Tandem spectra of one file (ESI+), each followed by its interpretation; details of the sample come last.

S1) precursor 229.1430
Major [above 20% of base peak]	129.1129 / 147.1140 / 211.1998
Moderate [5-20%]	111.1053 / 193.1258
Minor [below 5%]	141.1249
Ion formula C12H21O4+; adduct and structure open. A better scan would help confirm this. Some main peaks are unassigned, so the spectrum may be mixed. It comes off at 1.1 min.

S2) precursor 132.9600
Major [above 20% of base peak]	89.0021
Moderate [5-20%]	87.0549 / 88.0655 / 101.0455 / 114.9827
Reads as inorganic or metal-containing ion. A better scan would help confirm this. It comes off at 1.1 min.

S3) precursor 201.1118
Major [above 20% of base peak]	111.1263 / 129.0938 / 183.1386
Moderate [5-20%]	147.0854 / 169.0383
Tentative composition C10H17O4+. A better scan would help confirm this. Some main peaks are unassigned, so the spectrum may be mixed. It comes off at 1.1 min.

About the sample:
Source: Homo sapiens
MS platform: LTQ Orbitrap Velos (Thermo Scientific)
Material: maternal plasma
Title: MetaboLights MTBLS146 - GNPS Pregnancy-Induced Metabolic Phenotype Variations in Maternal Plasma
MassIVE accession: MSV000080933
